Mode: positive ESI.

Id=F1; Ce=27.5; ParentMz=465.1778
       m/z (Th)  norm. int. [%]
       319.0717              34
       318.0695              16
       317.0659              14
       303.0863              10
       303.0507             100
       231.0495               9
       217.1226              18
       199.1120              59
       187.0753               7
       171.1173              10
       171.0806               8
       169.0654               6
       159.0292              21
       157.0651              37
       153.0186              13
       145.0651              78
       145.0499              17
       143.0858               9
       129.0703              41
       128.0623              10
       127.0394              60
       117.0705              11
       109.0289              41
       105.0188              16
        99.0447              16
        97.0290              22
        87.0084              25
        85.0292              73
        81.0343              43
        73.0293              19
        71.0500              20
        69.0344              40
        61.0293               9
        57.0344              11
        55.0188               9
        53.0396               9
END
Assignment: Low-mass fragments fit 171.1173 C13H15+, 159.0292 C6H7O5+, 145.0499 C6H9O4+, 143.0858 C11H11+, 129.0703 C10H9+, 127.0394 C6H7O3+, 117.0705 C9H9+, 109.0289 C6H5O2+, 105.0188 C3H5O4+, 99.0447 C5H7O2+, 97.0290 C5H5O2+, 87.0084 C3H3O3+, 85.0292 C4H5O2+, 81.0343 C5H5O+.

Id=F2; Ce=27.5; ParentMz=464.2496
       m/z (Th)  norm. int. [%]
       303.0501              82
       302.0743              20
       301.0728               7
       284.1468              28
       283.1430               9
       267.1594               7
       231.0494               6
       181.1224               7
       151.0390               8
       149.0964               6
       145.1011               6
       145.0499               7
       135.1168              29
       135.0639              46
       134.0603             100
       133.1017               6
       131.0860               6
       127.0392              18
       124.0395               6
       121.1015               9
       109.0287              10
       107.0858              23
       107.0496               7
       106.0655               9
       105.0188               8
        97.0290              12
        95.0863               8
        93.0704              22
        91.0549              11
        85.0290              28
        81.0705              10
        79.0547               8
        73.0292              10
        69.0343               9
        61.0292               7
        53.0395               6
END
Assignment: Ion formula probably C21H38NO10+.
Annotated peaks: 267.1594 C15H23O4+; 181.1224 C11H17O2+; 151.0390 C8H7O3+; 149.0964 C10H13O+; 145.1011 C11H13+; 145.0499 C6H9O4+; 135.1168 C10H15+; 133.1017 C10H13+; 131.0860 C10H11+; 127.0392 C6H7O3+; 121.1015 C9H13+; 109.0287 C6H5O2+; 107.0858 C8H11+; 107.0496 C7H7O+; 105.0188 C3H5O4+; 97.0290 C5H5O2+; 95.0863 C7H11+; 93.0704 C7H9+; 91.0549 C7H7+; 85.0290 C4H5O2+; 81.0705 C6H9+; 79.0547 C6H7+; 73.0292 C3H5O2+; 69.0343 C4H5O+; 61.0292 C2H5O2+; 53.0395 C4H5+

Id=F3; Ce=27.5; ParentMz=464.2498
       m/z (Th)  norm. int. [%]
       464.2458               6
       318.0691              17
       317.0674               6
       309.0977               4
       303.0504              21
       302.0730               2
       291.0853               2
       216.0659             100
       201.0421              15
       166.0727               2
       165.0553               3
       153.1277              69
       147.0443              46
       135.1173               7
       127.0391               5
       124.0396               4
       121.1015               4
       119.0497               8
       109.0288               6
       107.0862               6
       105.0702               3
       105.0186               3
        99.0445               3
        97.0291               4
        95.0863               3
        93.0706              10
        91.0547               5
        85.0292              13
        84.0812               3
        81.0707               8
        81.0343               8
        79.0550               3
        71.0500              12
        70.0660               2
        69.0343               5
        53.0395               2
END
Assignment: Low-mass fragments fit 153.1277 C10H17O+, 135.1173 C10H15+, 127.0391 C6H7O3+, 109.0288 C6H5O2+, 107.0862 C8H11+, 93.0706 C7H9+, 85.0292 C4H5O2+.

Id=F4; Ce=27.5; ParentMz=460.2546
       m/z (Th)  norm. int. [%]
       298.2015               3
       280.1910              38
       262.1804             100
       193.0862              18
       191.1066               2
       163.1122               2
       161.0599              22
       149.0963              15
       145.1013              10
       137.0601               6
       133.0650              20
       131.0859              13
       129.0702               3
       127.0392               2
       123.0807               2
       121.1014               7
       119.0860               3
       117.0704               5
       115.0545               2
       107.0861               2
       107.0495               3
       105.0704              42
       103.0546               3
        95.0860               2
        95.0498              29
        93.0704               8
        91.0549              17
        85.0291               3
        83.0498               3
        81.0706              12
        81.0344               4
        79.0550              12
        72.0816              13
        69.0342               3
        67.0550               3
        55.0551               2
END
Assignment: C22H38NO9+; most likely C22H37NO9 as [M+H]+. No structure assigned.
Annotated peaks: 280.1910 C16H26NO3+; 262.1804 C16H24NO2+; 193.0862 C11H13O3+; 161.0599 C10H9O2+; 149.0963 C10H13O+; 145.1013 C11H13+; 137.0601 C8H9O2+; 133.0650 C9H9O+; 131.0859 C10H11+; 121.1014 C9H13+; 117.0704 C9H9+; 105.0704 C8H9+; 95.0498 C6H7O+; 93.0704 C7H9+; 91.0549 C7H7+; 81.0706 C6H9+; 79.0550 C6H7+; 72.0816 C4H10N+

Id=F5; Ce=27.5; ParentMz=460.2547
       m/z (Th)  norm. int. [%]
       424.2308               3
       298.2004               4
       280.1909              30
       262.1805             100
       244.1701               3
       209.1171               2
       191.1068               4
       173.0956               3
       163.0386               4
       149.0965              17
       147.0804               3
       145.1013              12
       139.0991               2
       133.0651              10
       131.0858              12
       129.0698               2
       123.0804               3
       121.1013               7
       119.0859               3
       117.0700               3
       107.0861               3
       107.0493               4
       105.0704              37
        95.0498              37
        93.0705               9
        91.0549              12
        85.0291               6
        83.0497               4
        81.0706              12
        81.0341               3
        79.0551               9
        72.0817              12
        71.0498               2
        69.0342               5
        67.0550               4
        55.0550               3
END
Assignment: C22H38NO9+; most likely C22H37NO9 as [M+H]+. No structure assigned.
Annotated peaks: 280.1909 C16H26NO3+; 262.1805 C16H24NO2+; 163.0386 C9H7O3+; 149.0965 C10H13O+; 145.1013 C11H13+; 133.0651 C9H9O+; 131.0858 C10H11+; 121.1013 C9H13+; 105.0704 C8H9+; 95.0498 C6H7O+; 93.0705 C7H9+; 91.0549 C7H7+; 85.0291 C4H5O2+; 81.0706 C6H9+; 79.0551 C6H7+; 72.0817 C4H10N+; 69.0342 C4H5O+

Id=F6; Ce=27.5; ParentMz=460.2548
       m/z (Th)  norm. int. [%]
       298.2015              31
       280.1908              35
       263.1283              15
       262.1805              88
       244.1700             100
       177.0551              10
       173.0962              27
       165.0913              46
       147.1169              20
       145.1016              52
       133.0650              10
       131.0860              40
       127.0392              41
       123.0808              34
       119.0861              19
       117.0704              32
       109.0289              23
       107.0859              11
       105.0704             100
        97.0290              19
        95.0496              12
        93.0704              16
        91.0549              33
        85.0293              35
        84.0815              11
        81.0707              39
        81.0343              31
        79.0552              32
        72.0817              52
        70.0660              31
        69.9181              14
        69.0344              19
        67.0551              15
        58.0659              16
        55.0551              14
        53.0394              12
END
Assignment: Ion formula probably C22H38NO9+.
Annotated peaks: 298.2015 C16H28NO4+; 280.1908 C16H26NO3+; 262.1805 C16H24NO2+; 244.1700 C16H22NO+; 177.0551 C10H9O3+; 173.0962 C12H13O+; 165.0913 C10H13O2+; 147.1169 C11H15+; 145.1016 C11H13+; 133.0650 C9H9O+; 131.0860 C10H11+; 127.0392 C6H7O3+; 123.0808 C8H11O+; 119.0861 C9H11+; 117.0704 C9H9+; 109.0289 C6H5O2+; 107.0859 C8H11+; 105.0704 C8H9+; 97.0290 C5H5O2+; 95.0496 C6H7O+; 93.0704 C7H9+; 91.0549 C7H7+; 85.0293 C4H5O2+; 84.0815 C5H10N+; 81.0707 C6H9+; 81.0343 C5H5O+; 79.0552 C6H7+; 72.0817 C4H10N+; 70.0660 C4H8N+; 69.0344 C4H5O+; 67.0551 C5H7+; 58.0659 C3H8N+; 55.0551 C4H7+; 53.0394 C4H5+

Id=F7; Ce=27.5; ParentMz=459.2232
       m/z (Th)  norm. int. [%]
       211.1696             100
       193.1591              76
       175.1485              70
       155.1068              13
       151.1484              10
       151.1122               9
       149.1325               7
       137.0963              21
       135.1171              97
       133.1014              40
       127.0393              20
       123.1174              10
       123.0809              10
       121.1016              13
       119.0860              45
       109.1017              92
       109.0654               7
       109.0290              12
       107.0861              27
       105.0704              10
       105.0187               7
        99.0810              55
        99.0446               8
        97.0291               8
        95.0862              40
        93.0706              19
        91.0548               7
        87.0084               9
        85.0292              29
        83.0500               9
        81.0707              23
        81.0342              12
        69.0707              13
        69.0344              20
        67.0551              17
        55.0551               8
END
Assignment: Tentatively CC1=CC(=O)CC(C)(C)C1CCC(C)OC1OC(COC(=O)CC(=O)O)C(O)C(O)C1O or a related isomer (C22H34O10, [M+H]+).
Annotated peaks: 211.1696 C13H23O2+; 193.1591 C13H21O+; 175.1485 C13H19+; 155.1068 C9H15O2+; 151.1484 C11H19+; 151.1122 C10H15O+; 149.1325 C11H17+; 137.0963 C9H13O+; 135.1171 C10H15+; 133.1014 C10H13+; 127.0393 C6H7O3+; 123.1174 C9H15+; 123.0809 C8H11O+; 121.1016 C9H13+; 119.0860 C9H11+; 109.1017 C8H13+; 109.0654 C7H9O+; 109.0290 C6H5O2+; 107.0861 C8H11+; 105.0704 C8H9+; 105.0187 C3H5O4+; 99.0810 C6H11O+; 99.0446 C5H7O2+; 97.0291 C5H5O2+; 95.0862 C7H11+; 93.0706 C7H9+; 91.0548 C7H7+; 87.0084 C3H3O3+; 85.0292 C4H5O2+; 83.0500 C5H7O+; 81.0707 C6H9+; 81.0342 C5H5O+; 69.0707 C5H9+; 69.0344 C4H5O+; 67.0551 C5H7+; 55.0551 C4H7+
Possible structures for C22H34O10 [M+H]+ (probability): CC1=CC(=O)CC(C)(C)C1CCC(C)OC1OC(COC(=O)CC(=O)O)C(O)C(O)C1O 0.67; something else 0.33

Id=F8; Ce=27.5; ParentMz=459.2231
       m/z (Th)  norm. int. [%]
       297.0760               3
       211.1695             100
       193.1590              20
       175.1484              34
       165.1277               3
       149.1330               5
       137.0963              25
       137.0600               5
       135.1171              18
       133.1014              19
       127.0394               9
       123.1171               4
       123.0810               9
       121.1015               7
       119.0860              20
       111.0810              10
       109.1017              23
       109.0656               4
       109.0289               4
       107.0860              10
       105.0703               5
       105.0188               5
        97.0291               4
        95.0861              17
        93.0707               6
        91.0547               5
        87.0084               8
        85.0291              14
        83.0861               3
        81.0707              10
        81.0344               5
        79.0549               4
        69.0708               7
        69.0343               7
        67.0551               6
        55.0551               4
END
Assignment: Tentatively CC1=CC(=O)CC(C)(C)C1CCC(C)OC1OC(COC(=O)CC(=O)O)C(O)C(O)C1O or a related isomer (C22H34O10, [M+H]+).
Annotated peaks: 211.1695 C13H23O2+; 193.1590 C13H21O+; 175.1484 C13H19+; 149.1330 C11H17+; 137.0963 C9H13O+; 137.0600 C8H9O2+; 135.1171 C10H15+; 133.1014 C10H13+; 127.0394 C6H7O3+; 123.1171 C9H15+; 123.0810 C8H11O+; 121.1015 C9H13+; 119.0860 C9H11+; 111.0810 C7H11O+; 109.1017 C8H13+; 109.0289 C6H5O2+; 107.0860 C8H11+; 105.0703 C8H9+; 105.0188 C3H5O4+; 97.0291 C5H5O2+; 95.0861 C7H11+; 93.0707 C7H9+; 91.0547 C7H7+; 87.0084 C3H3O3+; 85.0291 C4H5O2+; 81.0707 C6H9+; 81.0344 C5H5O+; 69.0708 C5H9+; 69.0343 C4H5O+; 67.0551 C5H7+; 55.0551 C4H7+
Possible structures for C22H34O10 [M+H]+ (probability): CC1=CC(=O)CC(C)(C)C1CCC(C)OC1OC(COC(=O)CC(=O)O)C(O)C(O)C1O 0.67; something else 0.33

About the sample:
Study organism: Zanthoxylum armatum
Instrument: Q Exactive
Project: Reference metabolome of Zanthoxylum armatum, several tissues, redundant spectra removed
